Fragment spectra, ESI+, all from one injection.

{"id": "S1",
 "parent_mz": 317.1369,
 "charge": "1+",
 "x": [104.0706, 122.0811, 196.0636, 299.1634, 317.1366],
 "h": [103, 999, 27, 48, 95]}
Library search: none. Ranked ion formulas (unconfirmed): C12H22N4O4P+, score 0.81. The first would be C12H21N4O4P as [M+H]+. By mass alone: 122.0811 C4H12NO3+, 104.0706 C4H10NO2+. tR 836 s.

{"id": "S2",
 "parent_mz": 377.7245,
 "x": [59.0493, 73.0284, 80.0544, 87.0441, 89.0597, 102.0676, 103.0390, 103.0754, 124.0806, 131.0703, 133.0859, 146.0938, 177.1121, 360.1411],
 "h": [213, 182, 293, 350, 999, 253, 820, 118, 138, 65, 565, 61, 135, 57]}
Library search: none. Formula: undetermined. By mass alone: 133.0859 C6H13O3+, 131.0703 C6H11O3+, 103.0754 C5H11O2+, 103.0390 C4H7O3+, 89.0597 C4H9O2+, 87.0441 C4H7O2+, 73.0284 C3H5O2+, 59.0493 C3H7O+. tR 816 s.

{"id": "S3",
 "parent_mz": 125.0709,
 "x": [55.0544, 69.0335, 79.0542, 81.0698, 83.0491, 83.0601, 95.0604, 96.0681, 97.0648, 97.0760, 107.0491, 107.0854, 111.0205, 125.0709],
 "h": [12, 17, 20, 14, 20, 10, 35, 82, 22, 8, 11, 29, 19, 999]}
Likely formula C6H8N2O ([M+H]+, ion C6H9N2O+). tR 819 s.
Structure candidates for C6H8N2O [M+H]+, most likely first: Cn1cnc(CC=O)c1 (0.23) | 2-(3-methylimidazol-4-yl)acetaldehyde, Cn1cncc1CC=O (0.07) | not listed (0.70)
Assigned peaks: 55.0544: C4H7+ loss of C2H2N2O | 69.0335: C4H5O+ loss of C2H4N2 | 83.0491: C5H7O+ loss of CH2N2 | 83.0601: C4H7N2+ loss of C2H2O | 95.0604: C5H7N2+ loss of CH2O | 97.0760: C5H9N2+ loss of CO | 125.0709: C6H9N2O+ (precursor)

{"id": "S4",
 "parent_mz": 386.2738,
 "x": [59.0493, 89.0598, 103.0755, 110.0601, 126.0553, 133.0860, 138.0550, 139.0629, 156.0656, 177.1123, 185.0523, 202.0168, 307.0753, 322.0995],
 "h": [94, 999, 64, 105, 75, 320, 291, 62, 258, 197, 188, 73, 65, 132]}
Best ion formula, uncertain: C17H40NO8+. tR 844 s.
Assigned peaks: 59.0493: C3H7O+ | 89.0598: C4H9O2+ | 103.0755: C5H11O2+ | 133.0860: C6H13O3+ | 156.0656: C7H10NO3+ | 177.1123: C8H17O4+

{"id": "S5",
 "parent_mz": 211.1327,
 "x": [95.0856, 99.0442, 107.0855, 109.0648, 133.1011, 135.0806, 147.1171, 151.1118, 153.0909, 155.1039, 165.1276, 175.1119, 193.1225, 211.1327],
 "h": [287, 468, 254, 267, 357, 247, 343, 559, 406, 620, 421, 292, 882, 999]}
Likely formula C12H18O3 ([M+H]+, ion C12H19O3+). tR 840 s.
Assigned peaks: 95.0856: C7H11+ | 99.0442: C5H7O2+ | 107.0855: C8H11+ | 109.0648: C7H9O+ | 133.1011: C10H13+ loss of C2H6O3 | 135.0806: C9H11O+ loss of C3H8O2 | 147.1171: C11H15+ loss of CH2O2 + H2O | 151.1118: C10H15O+ loss of C2H4O2 | 153.0909: C9H13O2+ loss of C3H6O | 165.1276: C11H17O+ loss of CH2O2 | 175.1119: C12H15O+ loss of 2 H2O | 193.1225: C12H17O2+ loss of H2O | 211.1327: C12H19O3+ (precursor)

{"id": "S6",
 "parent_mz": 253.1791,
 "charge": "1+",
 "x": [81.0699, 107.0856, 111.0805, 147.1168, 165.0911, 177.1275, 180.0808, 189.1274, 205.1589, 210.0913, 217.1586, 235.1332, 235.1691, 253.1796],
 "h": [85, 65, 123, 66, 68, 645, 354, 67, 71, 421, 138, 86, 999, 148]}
Likely formula C15H24O3 ([M+H]+, ion C15H25O3+). tR 843 s.
Assigned peaks: 81.0699: C6H9+ | 107.0856: C8H11+ | 111.0805: C7H11O+ | 147.1168: C11H15+ | 165.0911: C10H13O2+ loss of C5H12O | 177.1275: C12H17O+ loss of C3H8O2 | 189.1274: C13H17O+ loss of C2H8O2 | 205.1589: C14H21O+ loss of CH4O2 | 217.1586: C15H21O+ loss of 2 H2O | 235.1691: C15H23O2+ loss of H2O | 253.1796: C15H25O3+ (precursor)

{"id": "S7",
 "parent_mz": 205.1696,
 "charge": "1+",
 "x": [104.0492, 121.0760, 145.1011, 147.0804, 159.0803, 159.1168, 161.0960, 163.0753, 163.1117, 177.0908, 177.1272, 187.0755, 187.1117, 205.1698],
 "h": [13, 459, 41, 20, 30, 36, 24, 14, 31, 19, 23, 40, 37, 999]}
Best ion formula, uncertain: C13H21N2+. tR 821 s.
Assigned peaks: 121.0760: C7H9N2+ loss of C6H12 | 145.1011: C11H13+ loss of C2H8N2 | 159.1168: C12H15+ loss of CH6N2 | 205.1698: C13H21N2+ (precursor)

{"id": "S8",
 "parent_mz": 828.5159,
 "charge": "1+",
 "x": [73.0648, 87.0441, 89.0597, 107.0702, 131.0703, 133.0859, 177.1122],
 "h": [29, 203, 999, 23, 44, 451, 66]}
Likely OCCOCCOCCOCCOCCOCCOCCOCCOCCOCCOCCOCCOCCOCCOCCOCCOCCOCCO (C36H74O19, [M+NH4]+). Likely class: Organooxygen compounds. tR 832 s.
Structure candidates for C36H74O19 [M+NH4]+, most likely first: OCCOCCOCCOCCOCCOCCOCCOCCOCCOCCOCCOCCOCCOCCOCCOCCOCCOCCO (0.70) | not listed (0.30)
Assigned peaks: 87.0441: C4H7O2+ | 89.0597: C4H9O2+ from *CCOCCO | 131.0703: C6H11O3+ | 133.0859: C6H13O3+ from *CCOCCOCCO | 177.1122: C8H17O4+ from *CCOCCOCCOCCO

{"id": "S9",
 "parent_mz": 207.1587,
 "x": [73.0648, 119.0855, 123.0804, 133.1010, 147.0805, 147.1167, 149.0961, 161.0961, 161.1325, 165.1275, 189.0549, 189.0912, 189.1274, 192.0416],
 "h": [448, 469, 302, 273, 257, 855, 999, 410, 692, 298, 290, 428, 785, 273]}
Best ion formula, uncertain: C10H23O4+. A better scan would help confirm this. tR 819 s.

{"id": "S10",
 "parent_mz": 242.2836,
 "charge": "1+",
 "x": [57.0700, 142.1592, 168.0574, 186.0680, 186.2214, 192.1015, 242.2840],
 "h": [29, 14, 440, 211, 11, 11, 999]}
Best ion formula, uncertain: C16H36N+. This spectrum alone may not be enough to confirm it. tR 827 s.

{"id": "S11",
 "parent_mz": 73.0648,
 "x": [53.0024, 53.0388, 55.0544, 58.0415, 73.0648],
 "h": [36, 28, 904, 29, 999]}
Likely formula C4H8O ([M+H]+, ion C4H9O+). Likely class: Organooxygen compounds. tR 824 s.
Structure candidates for C4H8O [M+H]+, most likely first: Butanone, CCC(C)=O (0.47) | 2-methylpropanal, CC(C)C=O (0.11) | not listed (0.42)
Assigned peaks: 55.0544: C4H7+ loss of H2O | 73.0648: C4H9O+ (precursor)

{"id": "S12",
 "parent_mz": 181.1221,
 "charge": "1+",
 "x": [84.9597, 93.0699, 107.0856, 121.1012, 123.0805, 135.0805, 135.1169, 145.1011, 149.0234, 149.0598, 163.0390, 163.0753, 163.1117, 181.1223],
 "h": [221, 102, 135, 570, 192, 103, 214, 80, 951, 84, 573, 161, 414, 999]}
Likely formula C11H16O2 ([M+H]+, ion C11H17O2+). tR 836 s.

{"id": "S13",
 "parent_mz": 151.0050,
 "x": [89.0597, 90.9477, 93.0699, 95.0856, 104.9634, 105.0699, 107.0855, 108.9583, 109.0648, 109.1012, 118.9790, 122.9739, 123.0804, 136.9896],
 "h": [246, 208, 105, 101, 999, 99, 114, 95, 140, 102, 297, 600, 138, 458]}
Likely inorganic or metal-containing ion. tR 819 s.

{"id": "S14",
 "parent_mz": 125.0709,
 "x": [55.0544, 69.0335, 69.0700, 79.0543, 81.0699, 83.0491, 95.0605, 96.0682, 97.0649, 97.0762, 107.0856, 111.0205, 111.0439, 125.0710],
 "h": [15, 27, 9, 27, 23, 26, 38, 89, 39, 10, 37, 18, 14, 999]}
Likely formula C6H8N2O ([M+H]+, ion C6H9N2O+). tR 841 s.
Structure candidates for C6H8N2O [M+H]+, most likely first: Cn1cnc(CC=O)c1 (0.23) | 2-(3-methylimidazol-4-yl)acetaldehyde, Cn1cncc1CC=O (0.07) | not listed (0.70)
Assigned peaks: 55.0544: C4H7+ loss of C2H2N2O | 69.0335: C4H5O+ loss of C2H4N2 | 69.0700: C5H9+ loss of CN2O | 83.0491: C5H7O+ loss of CH2N2 | 95.0605: C5H7N2+ loss of CH2O | 97.0762: C5H9N2+ loss of CO | 125.0710: C6H9N2O+ (precursor)

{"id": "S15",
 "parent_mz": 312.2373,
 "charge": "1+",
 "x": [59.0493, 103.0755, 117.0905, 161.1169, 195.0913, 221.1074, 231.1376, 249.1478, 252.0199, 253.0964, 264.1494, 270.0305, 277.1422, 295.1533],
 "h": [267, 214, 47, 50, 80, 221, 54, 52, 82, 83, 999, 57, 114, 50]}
Best ion formula, uncertain: C14H34NO6+. Another ion of the same compound would help confirm this. tR 845 s.

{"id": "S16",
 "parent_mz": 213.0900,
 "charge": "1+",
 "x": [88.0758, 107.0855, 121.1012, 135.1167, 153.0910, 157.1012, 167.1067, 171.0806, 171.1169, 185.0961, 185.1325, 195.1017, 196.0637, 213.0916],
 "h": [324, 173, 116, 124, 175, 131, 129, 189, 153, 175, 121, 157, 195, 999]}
Best ion formula, uncertain: C14H13O2+. This spectrum alone may not be enough to confirm it. tR 841 s.

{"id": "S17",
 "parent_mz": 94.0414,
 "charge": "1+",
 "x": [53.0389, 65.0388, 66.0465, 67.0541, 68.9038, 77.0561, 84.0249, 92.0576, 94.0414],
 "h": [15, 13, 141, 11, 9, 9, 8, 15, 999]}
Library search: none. Formula: undetermined. Precursor loses CO to 66.0465. By mass alone: 65.0388 C5H5+, 53.0389 C4H5+. tR 832 s.

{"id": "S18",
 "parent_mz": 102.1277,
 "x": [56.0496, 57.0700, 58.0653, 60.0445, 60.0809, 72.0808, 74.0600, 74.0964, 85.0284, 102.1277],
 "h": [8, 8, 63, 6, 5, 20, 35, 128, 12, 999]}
Likely Triethylamine, CCN(CC)CC (C6H15N, [M+H]+). Likely class: Organonitrogen compounds. tR 820 s.
Structure candidates for C6H15N [M+H]+, most likely first: Triethylamine, CCN(CC)CC (0.76) | not listed (0.24)
Assigned peaks: 57.0700: C4H9+ loss of C2H7N | 58.0653: C3H8N+ loss of C3H8 | 60.0809: C3H10N+ loss of C3H6 | 72.0808: C4H10N+ loss of C2H6 | 74.0964: C4H12N+ loss of C2H4 | 102.1277: C6H16N+ (precursor)

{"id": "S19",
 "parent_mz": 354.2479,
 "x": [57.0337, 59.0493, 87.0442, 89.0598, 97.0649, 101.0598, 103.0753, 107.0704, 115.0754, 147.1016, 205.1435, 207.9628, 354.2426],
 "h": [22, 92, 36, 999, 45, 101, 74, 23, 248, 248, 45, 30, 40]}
Best ion formula, uncertain: C16H36NO7+. tR 841 s.
Assigned peaks: 59.0493: C3H7O+ | 89.0598: C4H9O2+ | 97.0649: C6H9O+ | 101.0598: C5H9O2+ | 103.0753: C5H11O2+ | 115.0754: C6H11O2+ | 147.1016: C7H15O3+ | 205.1435: C10H21O4+

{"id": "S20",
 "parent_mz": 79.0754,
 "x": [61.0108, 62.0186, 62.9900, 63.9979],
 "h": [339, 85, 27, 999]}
Best ion formula, uncertain: C3H11O2+. Another ion of the same compound would help confirm this. tR 844 s.

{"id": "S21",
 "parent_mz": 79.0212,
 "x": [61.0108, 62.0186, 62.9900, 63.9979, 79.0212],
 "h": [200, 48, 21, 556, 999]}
C2H6OS, seen as [M+H]+; assigned to Dimethyl sulfoxide, C[S+](C)[O-]. tR 836 s.
Structure candidates for C2H6OS [M+H]+, most likely first: Dimethyl sulfoxide, C[S+](C)[O-] (0.90) | not listed (0.10)
Assigned peaks: 61.0108: C2H5S+ loss of H2O | 79.0212: C2H7OS+ (precursor)

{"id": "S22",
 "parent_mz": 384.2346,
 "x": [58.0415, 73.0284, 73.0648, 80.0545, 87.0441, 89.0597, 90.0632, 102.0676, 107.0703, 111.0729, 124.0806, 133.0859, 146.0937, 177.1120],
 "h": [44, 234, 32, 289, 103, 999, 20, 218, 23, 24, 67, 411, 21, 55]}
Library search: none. Formula: undetermined. By mass alone: 133.0859 C6H13O3+, 89.0597 C4H9O2+, 87.0441 C4H7O2+, 73.0284 C3H5O2+. tR 821 s.

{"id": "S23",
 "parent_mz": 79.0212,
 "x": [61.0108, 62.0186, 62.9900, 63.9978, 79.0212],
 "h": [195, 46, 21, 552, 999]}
C2H6OS, seen as [M+H]+; assigned to Dimethyl sulfoxide, C[S+](C)[O-]. tR 825 s.
Structure candidates for C2H6OS [M+H]+, most likely first: Dimethyl sulfoxide, C[S+](C)[O-] (0.90) | not listed (0.10)
Assigned peaks: 61.0108: C2H5S+ loss of H2O | 79.0212: C2H7OS+ (precursor)

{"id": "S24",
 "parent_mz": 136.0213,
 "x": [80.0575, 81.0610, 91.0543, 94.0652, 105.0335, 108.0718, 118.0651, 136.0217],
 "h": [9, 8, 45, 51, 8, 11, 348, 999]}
Best ion formula, uncertain: C7H6NS+. This spectrum alone may not be enough to confirm it. tR 840 s.

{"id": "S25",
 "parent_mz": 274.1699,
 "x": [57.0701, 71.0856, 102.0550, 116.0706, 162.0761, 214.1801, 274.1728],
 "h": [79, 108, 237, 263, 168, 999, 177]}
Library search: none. Formula: undetermined. By mass alone: 71.0856 C5H11+, 57.0701 C4H9+. tR 838 s.

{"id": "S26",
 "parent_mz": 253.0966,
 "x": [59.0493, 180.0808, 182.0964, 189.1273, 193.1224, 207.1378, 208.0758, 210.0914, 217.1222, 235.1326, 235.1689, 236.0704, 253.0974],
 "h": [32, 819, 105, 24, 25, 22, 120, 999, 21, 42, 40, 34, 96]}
Tentatively Oxcarbazepine, NC(=O)N1c2ccccc2CC(=O)c2ccccc21 (C15H12N2O2, [M+H]+). tR 838 s.
Structure candidates for C15H12N2O2 [M+H]+, most likely first: Oxcarbazepine, NC(=O)N1c2ccccc2CC(=O)c2ccccc21 (0.60) | Carbamazepine-10,11-epoxide, NC(=O)N1c2ccccc2C2OC2c2ccccc21 (0.19) | not listed (0.21)
Assigned peaks: 180.0808: C13H10N+ loss of C2H3NO2 | 182.0964: C13H12N+ loss of C2HNO2 | 208.0758: C14H10NO+ loss of CH3NO | 210.0914: C14H12NO+ loss of HNCO | 253.0974: C15H13N2O2+ (precursor)

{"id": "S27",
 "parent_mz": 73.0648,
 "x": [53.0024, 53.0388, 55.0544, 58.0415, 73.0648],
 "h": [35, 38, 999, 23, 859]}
Likely formula C4H8O ([M+H]+, ion C4H9O+). Likely class: Organooxygen compounds. tR 836 s.
Structure candidates for C4H8O [M+H]+, most likely first: Butanone, CCC(C)=O (0.47) | 2-methylpropanal, CC(C)C=O (0.11) | not listed (0.42)
Assigned peaks: 55.0544: C4H7+ loss of H2O | 73.0648: C4H9O+ (precursor)

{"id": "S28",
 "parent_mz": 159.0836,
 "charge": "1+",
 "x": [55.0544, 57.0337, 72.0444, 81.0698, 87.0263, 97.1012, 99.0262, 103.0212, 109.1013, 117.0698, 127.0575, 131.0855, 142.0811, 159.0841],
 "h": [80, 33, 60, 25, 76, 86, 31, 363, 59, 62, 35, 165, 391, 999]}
Best ion formula, uncertain: C8H15OS+. tR 820 s.
Structure candidates for C8H14OS [M+H]+, most likely first: 1-oxido-4-propan-2-ylidenethian-1-ium, CC(C)=C1CC[S+]([O-])CC1 (0.10) | not listed (0.90)
Assigned peaks: 55.0544: C4H7+ | 57.0337: C3H5O+ | 81.0698: C6H9+ loss of C2H6OS | 87.0263: C4H7S+ loss of C4H8O | 97.1012: C7H13+ loss of CH2OS | 99.0262: C5H7S+ loss of C3H8O | 103.0212: C4H7OS+ loss of C4H8 | 109.1013: C8H13+ loss of H2OS | 127.0575: C7H11S+ loss of CH4O | 159.0841: C8H15OS+ (precursor)

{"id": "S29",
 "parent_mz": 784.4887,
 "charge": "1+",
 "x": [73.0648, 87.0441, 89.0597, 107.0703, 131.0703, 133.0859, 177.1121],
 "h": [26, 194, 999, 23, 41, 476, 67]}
Likely HO-PEG17-OH, OCCOCCOCCOCCOCCOCCOCCOCCOCCOCCOCCOCCOCCOCCOCCOCCOCCO (C34H70O18, [M+NH4]+). Likely class: Organooxygen compounds. tR 823 s.
Structure candidates for C34H70O18 [M+NH4]+, most likely first: HO-PEG17-OH, OCCOCCOCCOCCOCCOCCOCCOCCOCCOCCOCCOCCOCCOCCOCCOCCOCCO (0.87) | not listed (0.13)
Assigned peaks: 87.0441: C4H7O2+ | 89.0597: C4H9O2+ from *CCOCCO | 131.0703: C6H11O3+ | 133.0859: C6H13O3+ from *CCOCCOCCO | 177.1121: C8H17O4+ from *CCOCCOCCOCCO

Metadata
Mass spectrometer: Q Exactive HF
Extract: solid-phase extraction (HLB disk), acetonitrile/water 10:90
Setting: river, Luxembourg monitoring
Material: river surface water
Method: LC-HRMS Q Exactive HF, positive mode
Data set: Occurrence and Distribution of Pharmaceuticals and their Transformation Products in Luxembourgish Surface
